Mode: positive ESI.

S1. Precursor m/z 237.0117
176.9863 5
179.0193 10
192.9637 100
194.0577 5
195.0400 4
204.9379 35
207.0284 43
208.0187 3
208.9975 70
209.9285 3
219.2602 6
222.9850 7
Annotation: Reads as inorganic or metal-containing ion. This scan alone may not settle the call. Confidence 0.78. RT 12.1 min.

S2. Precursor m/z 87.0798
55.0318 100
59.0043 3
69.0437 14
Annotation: Ion formula probably C5H11O+. This scan alone may not settle the call. Some main peaks are unassigned, so the spectrum may be mixed. RT 12.1 min.

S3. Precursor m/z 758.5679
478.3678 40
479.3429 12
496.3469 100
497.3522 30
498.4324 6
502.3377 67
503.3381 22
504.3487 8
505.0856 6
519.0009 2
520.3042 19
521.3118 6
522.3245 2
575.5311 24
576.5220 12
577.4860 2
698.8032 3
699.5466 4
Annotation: Ion formula probably C42H81NO8P+. This scan alone may not settle the call. RT 12.1 min.

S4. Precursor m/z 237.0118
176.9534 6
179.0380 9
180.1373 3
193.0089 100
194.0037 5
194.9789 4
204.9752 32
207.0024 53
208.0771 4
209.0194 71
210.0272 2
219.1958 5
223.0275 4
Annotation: Reads as inorganic or metal-containing ion. This scan alone may not settle the call. Confidence 0.78. RT 12.1 min.

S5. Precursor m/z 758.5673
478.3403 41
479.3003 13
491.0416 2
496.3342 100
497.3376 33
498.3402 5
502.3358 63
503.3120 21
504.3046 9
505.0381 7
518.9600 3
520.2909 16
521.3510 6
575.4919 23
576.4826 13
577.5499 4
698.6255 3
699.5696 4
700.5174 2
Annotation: Ion formula probably C42H81NO8P+. This scan alone may not settle the call. RT 12.1 min.

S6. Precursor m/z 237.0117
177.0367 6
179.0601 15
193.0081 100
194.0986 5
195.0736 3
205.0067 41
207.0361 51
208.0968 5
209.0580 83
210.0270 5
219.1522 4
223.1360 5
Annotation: Reads as inorganic or metal-containing ion. This scan alone may not settle the call. Confidence 0.77. RT 12.1 min.

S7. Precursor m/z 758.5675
478.4213 42
479.3889 11
491.0880 2
496.3951 100
497.3779 31 C29H54O4P+
498.3334 5 C27H49NO5P+
502.3746 63
503.3652 23
504.4305 9
505.1525 6
519.0262 3
520.3464 18
521.3714 6
522.3492 3
575.5588 25
576.5671 13
577.5247 3
698.8193 3
699.6343 3
700.4910 3
701.3947 3
Annotation: A weak lead: PC 34:2, C42H80NO8P, [M+H]+. This scan alone may not settle the call. Confidence 0.55. RT 12.1 min.

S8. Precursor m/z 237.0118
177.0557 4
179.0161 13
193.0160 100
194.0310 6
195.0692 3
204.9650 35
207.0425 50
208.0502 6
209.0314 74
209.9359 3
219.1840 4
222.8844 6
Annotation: Reads as inorganic or metal-containing ion. This scan alone may not settle the call. Confidence 0.69. RT 12.1 min.

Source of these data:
MS platform: LTQ Orbitrap Velos (Thermo Scientific)
Run type: pooled QC
Title: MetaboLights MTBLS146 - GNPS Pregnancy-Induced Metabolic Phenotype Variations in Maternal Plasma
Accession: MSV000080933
